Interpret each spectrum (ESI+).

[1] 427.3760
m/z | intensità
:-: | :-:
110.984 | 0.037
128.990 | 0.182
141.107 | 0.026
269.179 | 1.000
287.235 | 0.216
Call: Ion formula C26H51O4+; adduct and structure open. A better scan would help confirm this. Some main peaks are unassigned, so the spectrum may be mixed. Elutes at 155 s.

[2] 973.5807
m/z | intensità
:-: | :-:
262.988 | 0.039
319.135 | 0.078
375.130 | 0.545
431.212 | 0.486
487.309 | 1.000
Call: Likely formula C29H43O4P ([2M+H]+, ion C58H87O8P2+). This ion alone may not settle the call. Elutes at 172 s.

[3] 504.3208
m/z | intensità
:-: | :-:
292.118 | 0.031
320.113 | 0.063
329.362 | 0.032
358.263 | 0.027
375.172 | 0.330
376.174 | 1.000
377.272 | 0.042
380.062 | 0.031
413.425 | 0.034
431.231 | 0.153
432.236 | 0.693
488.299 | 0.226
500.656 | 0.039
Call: Tentative composition C29H47NO4P+. This ion alone may not settle the call. Some main peaks are unassigned, so the spectrum may be mixed. Elutes at 169 s.

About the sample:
Species: Mus musculus
Mass spectrometer: LTQ Orbitrap Velos
Preparation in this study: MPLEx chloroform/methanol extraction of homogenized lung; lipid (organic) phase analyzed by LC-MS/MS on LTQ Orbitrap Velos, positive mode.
This injection: material: lung; time: 2 days; method: lipidomics LC-MS/MS positive mode, LTQ Orbitrap Velos
Dataset: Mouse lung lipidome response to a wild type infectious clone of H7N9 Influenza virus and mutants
Keywords: omics, lipidomics, H7N9
MassIVE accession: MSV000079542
